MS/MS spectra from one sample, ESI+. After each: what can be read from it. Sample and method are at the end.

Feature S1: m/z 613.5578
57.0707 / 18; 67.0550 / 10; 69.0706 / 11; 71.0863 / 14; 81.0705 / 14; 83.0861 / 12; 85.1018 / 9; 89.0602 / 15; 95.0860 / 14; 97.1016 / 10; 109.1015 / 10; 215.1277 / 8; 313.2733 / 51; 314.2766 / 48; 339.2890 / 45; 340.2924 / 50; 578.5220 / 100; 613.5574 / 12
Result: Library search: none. No confident formula. Small ions: 109.1015 C8H13+, 97.1016 C7H13+, 95.0860 C7H11+, 89.0602 C4H9O2+, 85.1018 C6H13+, 83.0861 C6H11+, 81.0705 C6H9+, 71.0863 C5H11+, 69.0706 C5H9+, 67.0550 C5H7+, 57.0707 C4H9+. Energy setting: 25.

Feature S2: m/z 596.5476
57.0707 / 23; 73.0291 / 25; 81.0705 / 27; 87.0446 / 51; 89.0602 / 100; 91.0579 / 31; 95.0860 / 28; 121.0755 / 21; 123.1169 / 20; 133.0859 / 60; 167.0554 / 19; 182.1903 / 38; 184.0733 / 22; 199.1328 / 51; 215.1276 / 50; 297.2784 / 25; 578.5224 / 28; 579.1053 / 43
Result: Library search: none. No confident formula. Small ions: 95.0860 C7H11+, 89.0602 C4H9O2+, 87.0446 C4H7O2+, 81.0705 C6H9+, 73.0291 C3H5O2+, 57.0707 C4H9+. Often a marker: 89.0602 (polyethylene glycol unit); isomers are possible. Energy setting: 25.

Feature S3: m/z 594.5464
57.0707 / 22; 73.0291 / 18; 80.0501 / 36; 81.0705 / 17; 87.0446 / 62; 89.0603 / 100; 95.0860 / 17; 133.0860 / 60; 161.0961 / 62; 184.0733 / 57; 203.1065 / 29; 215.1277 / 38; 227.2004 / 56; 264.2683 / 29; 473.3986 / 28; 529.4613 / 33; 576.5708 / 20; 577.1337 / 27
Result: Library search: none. No confident formula. Small ions: 95.0860 C7H11+, 89.0603 C4H9O2+, 87.0446 C4H7O2+, 81.0705 C6H9+, 80.0501 C5H6N+, 73.0291 C3H5O2+, 57.0707 C4H9+. Often a marker: 89.0603 (polyethylene glycol unit); isomers are possible. Energy setting: 25.

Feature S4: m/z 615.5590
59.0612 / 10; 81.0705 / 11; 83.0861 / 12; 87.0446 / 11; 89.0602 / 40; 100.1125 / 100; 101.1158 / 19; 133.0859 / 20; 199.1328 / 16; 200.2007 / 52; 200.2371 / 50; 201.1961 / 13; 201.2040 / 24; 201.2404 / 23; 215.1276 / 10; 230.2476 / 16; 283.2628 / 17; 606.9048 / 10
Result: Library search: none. No confident formula. Small ions: 100.1125 C6H14N+, 89.0602 C4H9O2+, 87.0446 C4H7O2+, 83.0861 C6H11+, 81.0705 C6H9+, 59.0612 C2H7N2+. Often a marker: 89.0602 (polyethylene glycol unit); isomers are possible. Energy setting: 25.

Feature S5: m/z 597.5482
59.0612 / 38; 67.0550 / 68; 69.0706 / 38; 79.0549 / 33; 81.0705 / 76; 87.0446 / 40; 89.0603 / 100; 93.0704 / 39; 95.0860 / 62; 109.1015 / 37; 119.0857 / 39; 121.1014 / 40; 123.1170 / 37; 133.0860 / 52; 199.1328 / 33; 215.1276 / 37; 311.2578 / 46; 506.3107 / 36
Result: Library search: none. No confident formula. Small ions: 109.1015 C8H13+, 95.0860 C7H11+, 93.0704 C7H9+, 89.0603 C4H9O2+, 87.0446 C4H7O2+, 81.0705 C6H9+, 79.0549 C6H7+, 69.0706 C5H9+, 67.0550 C5H7+, 59.0612 C2H7N2+. Often a marker: 89.0603 (polyethylene glycol unit); isomers are possible. Energy setting: 25.

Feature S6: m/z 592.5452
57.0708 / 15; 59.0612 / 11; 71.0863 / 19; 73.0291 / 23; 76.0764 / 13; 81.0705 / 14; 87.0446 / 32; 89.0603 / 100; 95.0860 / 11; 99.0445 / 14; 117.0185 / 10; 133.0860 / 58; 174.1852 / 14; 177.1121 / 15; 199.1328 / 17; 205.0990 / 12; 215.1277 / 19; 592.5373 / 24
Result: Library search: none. No confident formula. Small ions: 99.0445 C5H7O2+, 95.0860 C7H11+, 89.0603 C4H9O2+, 87.0446 C4H7O2+, 81.0705 C6H9+, 76.0764 C3H10NO+, 73.0291 C3H5O2+, 71.0863 C5H11+, 59.0612 C2H7N2+, 57.0708 C4H9+. Often a marker: 89.0603 (polyethylene glycol unit); isomers are possible. Energy setting: 25.

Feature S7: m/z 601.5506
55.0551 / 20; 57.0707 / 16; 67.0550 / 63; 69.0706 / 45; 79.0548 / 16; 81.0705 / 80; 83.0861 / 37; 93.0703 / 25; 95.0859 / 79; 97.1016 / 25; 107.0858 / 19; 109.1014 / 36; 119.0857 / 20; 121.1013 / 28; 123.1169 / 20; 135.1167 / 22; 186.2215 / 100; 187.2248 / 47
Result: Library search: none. No confident formula. Small ions: 107.0858 C8H11+, 97.1016 C7H13+, 95.0859 C7H11+, 93.0703 C7H9+, 83.0861 C6H11+, 81.0705 C6H9+, 79.0548 C6H7+, 69.0706 C5H9+, 67.0550 C5H7+, 57.0707 C4H9+, 55.0551 C4H7+. Energy setting: 25.

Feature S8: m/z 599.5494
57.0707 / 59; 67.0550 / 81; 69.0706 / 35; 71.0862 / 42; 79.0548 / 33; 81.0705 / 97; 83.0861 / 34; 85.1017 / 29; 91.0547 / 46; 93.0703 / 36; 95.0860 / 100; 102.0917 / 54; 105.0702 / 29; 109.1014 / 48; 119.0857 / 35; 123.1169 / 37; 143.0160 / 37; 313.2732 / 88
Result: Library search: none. No confident formula. Small ions: 105.0702 C8H9+, 102.0917 C5H12NO+, 95.0860 C7H11+, 93.0703 C7H9+, 91.0547 C7H7+, 85.1017 C6H13+, 83.0861 C6H11+, 81.0705 C6H9+, 79.0548 C6H7+, 71.0862 C5H11+, 69.0706 C5H9+, 67.0550 C5H7+, 57.0707 C4H9+. Often a marker: 91.0547 (benzyl or tropylium); isomers are possible. Energy setting: 25.

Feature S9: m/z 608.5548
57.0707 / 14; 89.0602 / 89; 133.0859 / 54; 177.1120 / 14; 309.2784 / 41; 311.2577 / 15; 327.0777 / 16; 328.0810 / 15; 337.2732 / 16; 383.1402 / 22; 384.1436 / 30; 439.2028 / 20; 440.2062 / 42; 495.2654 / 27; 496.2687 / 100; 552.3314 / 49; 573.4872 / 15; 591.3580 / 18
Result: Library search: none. No confident formula. Small ions: 89.0602 C4H9O2+, 57.0707 C4H9+. Often a marker: 89.0602 (polyethylene glycol unit); isomers are possible. Energy setting: 25.

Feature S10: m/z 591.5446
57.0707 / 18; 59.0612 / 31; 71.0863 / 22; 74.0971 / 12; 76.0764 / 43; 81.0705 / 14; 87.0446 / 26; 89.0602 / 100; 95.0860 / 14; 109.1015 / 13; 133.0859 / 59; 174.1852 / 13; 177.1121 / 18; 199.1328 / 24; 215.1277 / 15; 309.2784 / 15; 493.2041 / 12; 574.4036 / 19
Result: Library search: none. No confident formula. Small ions: 109.1015 C8H13+, 95.0860 C7H11+, 89.0602 C4H9O2+, 87.0446 C4H7O2+, 81.0705 C6H9+, 76.0764 C3H10NO+, 74.0971 C4H12N+, 71.0863 C5H11+, 59.0612 C2H7N2+, 57.0707 C4H9+. Often a marker: 89.0602 (polyethylene glycol unit); isomers are possible. Energy setting: 25.

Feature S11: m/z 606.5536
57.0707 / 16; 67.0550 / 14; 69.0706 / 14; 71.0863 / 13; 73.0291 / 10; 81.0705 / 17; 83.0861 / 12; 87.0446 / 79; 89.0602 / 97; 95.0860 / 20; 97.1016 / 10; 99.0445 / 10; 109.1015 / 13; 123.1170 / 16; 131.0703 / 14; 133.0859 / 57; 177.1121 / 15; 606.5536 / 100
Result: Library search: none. No confident formula. Small ions: 109.1015 C8H13+, 99.0445 C5H7O2+, 97.1016 C7H13+, 95.0860 C7H11+, 89.0602 C4H9O2+, 87.0446 C4H7O2+, 83.0861 C6H11+, 81.0705 C6H9+, 73.0291 C3H5O2+, 71.0863 C5H11+, 69.0706 C5H9+, 67.0550 C5H7+, 57.0707 C4H9+. Often a marker: 89.0602 (polyethylene glycol unit); isomers are possible. Energy setting: 25.

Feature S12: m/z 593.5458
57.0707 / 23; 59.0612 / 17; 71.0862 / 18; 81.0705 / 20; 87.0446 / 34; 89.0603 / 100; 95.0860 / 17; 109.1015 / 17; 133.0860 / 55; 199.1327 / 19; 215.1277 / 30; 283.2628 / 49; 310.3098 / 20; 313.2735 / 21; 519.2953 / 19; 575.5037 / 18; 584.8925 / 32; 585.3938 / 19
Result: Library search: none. No confident formula. Small ions: 109.1015 C8H13+, 95.0860 C7H11+, 89.0603 C4H9O2+, 87.0446 C4H7O2+, 81.0705 C6H9+, 71.0862 C5H11+, 59.0612 C2H7N2+, 57.0707 C4H9+. Often a marker: 89.0603 (polyethylene glycol unit); isomers are possible. Energy setting: 25.

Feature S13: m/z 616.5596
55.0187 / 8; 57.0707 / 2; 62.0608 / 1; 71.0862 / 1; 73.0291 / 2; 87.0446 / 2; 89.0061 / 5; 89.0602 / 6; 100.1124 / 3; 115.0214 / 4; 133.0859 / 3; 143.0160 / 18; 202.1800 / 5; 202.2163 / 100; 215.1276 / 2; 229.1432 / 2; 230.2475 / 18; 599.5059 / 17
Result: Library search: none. No confident formula. Small ions: 89.0602 C4H9O2+, 55.0187 C3H3O+. Energy setting: 25.

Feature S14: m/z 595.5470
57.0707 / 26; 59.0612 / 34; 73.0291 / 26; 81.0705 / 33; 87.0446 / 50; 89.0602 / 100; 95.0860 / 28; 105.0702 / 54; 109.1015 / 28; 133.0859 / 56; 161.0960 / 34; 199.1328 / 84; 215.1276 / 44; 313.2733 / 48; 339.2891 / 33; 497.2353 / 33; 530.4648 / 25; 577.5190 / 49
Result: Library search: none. No confident formula. Small ions: 109.1015 C8H13+, 105.0702 C8H9+, 95.0860 C7H11+, 89.0602 C4H9O2+, 87.0446 C4H7O2+, 81.0705 C6H9+, 73.0291 C3H5O2+, 59.0612 C2H7N2+, 57.0707 C4H9+. Often a marker: 89.0602 (polyethylene glycol unit); isomers are possible. Energy setting: 25.

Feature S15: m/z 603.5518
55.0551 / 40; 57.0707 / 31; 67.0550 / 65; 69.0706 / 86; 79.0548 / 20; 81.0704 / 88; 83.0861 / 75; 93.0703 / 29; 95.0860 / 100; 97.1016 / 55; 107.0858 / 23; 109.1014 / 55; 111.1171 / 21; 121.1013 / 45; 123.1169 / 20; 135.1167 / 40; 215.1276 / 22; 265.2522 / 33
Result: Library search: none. Ranked ion formulas (unconfirmed): C43H71O+ (65% of fragment height). If right, neutral C43H70O, [M+H]+. Under C43H71O+: fragment formulas: 121.1013 C9H13+, 111.1171 C8H15+, 109.1014 C8H13+, 107.0858 C8H11+, 97.1016 C7H13+, 95.0860 C7H11+, 93.0703 C7H9+, 83.0861 C6H11+, 81.0704 C6H9+, 79.0548 C6H7+, 69.0706 C5H9+, 67.0550 C5H7+, 57.0707 C4H9+, 55.0551 C4H7+. Energy setting: 25.

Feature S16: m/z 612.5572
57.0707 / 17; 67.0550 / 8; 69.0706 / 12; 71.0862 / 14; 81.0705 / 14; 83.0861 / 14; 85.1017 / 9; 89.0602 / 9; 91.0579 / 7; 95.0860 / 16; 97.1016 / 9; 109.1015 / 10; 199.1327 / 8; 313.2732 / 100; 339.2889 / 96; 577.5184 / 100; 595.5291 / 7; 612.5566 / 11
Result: Composition C37H74NO5+; not identified further. Energy setting: 25.

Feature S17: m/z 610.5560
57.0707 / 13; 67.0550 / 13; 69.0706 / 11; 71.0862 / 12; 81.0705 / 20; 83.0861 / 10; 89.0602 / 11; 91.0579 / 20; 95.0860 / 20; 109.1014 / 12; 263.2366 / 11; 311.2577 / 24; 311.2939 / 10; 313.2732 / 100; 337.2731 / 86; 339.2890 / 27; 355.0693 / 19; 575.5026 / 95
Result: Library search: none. No confident formula. Small ions: 95.0860 C7H11+, 89.0602 C4H9O2+, 83.0861 C6H11+, 81.0705 C6H9+, 71.0862 C5H11+, 69.0706 C5H9+, 67.0550 C5H7+, 57.0707 C4H9+. Energy setting: 25.

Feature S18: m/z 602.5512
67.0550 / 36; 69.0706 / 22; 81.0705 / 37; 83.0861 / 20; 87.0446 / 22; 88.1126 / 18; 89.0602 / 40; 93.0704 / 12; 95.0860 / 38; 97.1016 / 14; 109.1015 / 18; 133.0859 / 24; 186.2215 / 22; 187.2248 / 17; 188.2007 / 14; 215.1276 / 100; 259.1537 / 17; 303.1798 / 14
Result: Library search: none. No confident formula. Small ions: 109.1015 C8H13+, 97.1016 C7H13+, 95.0860 C7H11+, 93.0704 C7H9+, 89.0602 C4H9O2+, 88.1126 C5H14N+, 87.0446 C4H7O2+, 83.0861 C6H11+, 81.0705 C6H9+, 69.0706 C5H9+, 67.0550 C5H7+. Often a marker: 89.0602 (polyethylene glycol unit); isomers are possible. Energy setting: 25.

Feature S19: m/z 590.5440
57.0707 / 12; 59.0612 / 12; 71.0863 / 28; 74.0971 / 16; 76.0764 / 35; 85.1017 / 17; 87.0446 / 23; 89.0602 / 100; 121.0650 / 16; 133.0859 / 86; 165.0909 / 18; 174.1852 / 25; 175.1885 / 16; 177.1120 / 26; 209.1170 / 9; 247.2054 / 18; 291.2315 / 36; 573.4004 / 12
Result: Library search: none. No confident formula. Small ions: 89.0602 C4H9O2+, 87.0446 C4H7O2+, 85.1017 C6H13+, 76.0764 C3H10NO+, 74.0971 C4H12N+, 71.0863 C5H11+, 59.0612 C2H7N2+, 57.0707 C4H9+. Often a marker: 89.0602 (polyethylene glycol unit); isomers are possible. Energy setting: 25.

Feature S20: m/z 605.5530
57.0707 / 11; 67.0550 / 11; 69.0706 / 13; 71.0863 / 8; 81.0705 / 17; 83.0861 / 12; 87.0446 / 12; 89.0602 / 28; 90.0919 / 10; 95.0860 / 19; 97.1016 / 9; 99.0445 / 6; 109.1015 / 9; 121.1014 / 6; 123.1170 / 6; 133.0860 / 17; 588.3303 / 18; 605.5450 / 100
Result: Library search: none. No confident formula. Small ions: 109.1015 C8H13+, 99.0445 C5H7O2+, 97.1016 C7H13+, 95.0860 C7H11+, 90.0919 C4H12NO+, 89.0602 C4H9O2+, 87.0446 C4H7O2+, 83.0861 C6H11+, 81.0705 C6H9+, 71.0863 C5H11+, 69.0706 C5H9+, 67.0550 C5H7+, 57.0707 C4H9+. Often a marker: 89.0602 (polyethylene glycol unit); isomers are possible. Energy setting: 25.

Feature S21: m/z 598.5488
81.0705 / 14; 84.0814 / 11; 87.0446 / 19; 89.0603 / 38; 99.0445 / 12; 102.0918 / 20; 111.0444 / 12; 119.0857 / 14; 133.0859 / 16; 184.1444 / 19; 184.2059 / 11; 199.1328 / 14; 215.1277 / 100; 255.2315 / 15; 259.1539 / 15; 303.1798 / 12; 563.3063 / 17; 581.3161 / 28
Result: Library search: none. No confident formula. Small ions: 111.0444 C6H7O2+, 102.0918 C5H12NO+, 99.0445 C5H7O2+, 89.0603 C4H9O2+, 87.0446 C4H7O2+, 84.0814 C5H10N+, 81.0705 C6H9+. Often a marker: 89.0603 (polyethylene glycol unit); isomers are possible. Energy setting: 25.

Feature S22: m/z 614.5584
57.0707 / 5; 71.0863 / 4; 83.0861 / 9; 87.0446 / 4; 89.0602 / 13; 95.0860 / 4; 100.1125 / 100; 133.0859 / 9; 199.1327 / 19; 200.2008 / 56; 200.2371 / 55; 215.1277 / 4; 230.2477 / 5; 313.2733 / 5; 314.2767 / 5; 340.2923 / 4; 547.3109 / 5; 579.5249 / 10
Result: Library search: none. No confident formula. Mass differences fit H2O + NH3 to 579.5249. Small ions: 100.1125 C6H14N+, 89.0602 C4H9O2+, 83.0861 C6H11+, 57.0707 C4H9+. Energy setting: 25.

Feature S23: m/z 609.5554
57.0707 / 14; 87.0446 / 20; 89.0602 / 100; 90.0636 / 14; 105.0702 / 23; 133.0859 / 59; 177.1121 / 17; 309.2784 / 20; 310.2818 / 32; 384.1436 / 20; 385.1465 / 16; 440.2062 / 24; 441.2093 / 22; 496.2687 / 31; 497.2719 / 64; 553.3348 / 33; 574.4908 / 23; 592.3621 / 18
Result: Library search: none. No confident formula. Small ions: 105.0702 C8H9+, 89.0602 C4H9O2+, 87.0446 C4H7O2+, 57.0707 C4H9+. Often a marker: 89.0602 (polyethylene glycol unit); isomers are possible. Energy setting: 25.

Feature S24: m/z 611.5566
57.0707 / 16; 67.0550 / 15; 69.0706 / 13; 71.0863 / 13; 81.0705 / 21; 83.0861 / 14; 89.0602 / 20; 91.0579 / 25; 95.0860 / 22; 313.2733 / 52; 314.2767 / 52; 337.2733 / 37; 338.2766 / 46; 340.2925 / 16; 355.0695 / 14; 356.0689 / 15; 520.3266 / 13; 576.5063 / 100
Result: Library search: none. No confident formula. Small ions: 95.0860 C7H11+, 89.0602 C4H9O2+, 83.0861 C6H11+, 81.0705 C6H9+, 71.0863 C5H11+, 69.0706 C5H9+, 67.0550 C5H7+, 57.0707 C4H9+. Often a marker: 89.0602 (polyethylene glycol unit); isomers are possible. Energy setting: 25.

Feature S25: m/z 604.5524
67.0550 / 26 "C5H7+"; 69.0706 / 31 "C5H9+"; 81.0705 / 34 "C6H9+"; 83.0861 / 27 "C6H11+"; 87.0446 / 38 "C4H7O2+"; 89.0602 / 100; 90.0918 / 26 "C4H12NO+"; 95.0860 / 35 "C7H11+"; 97.1016 / 21 "C7H13+"; 99.0444 / 24 "C5H7O2+"; 109.1014 / 19 "C8H13+"; 111.0443 / 19 "C6H7O2+"; 121.1013 / 16 "C9H13+"; 133.0859 / 69; 155.0701 / 20; 177.1120 / 17; 264.2682 / 21; 587.3266 / 61
Result: Tentative composition C35H74NO6+. Another ion of the same compound would help confirm this. Energy setting: 25.

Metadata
Sample origin: Mus musculus
Instrument: Thermo Q Exactive Plus Orbitrap
Preparation in this study: Liver homogenized in water, extracted with CHCl3/MeOH with internal standards, phase separation with ammonium acetate; direct infusion ESI positive on Q Exactive Plus, LipidXplorer quantification.
Run details: treatment: vehicle (PBS); material: liver; time: 12 weeks; condition: PBS; sample source: Liver
Study: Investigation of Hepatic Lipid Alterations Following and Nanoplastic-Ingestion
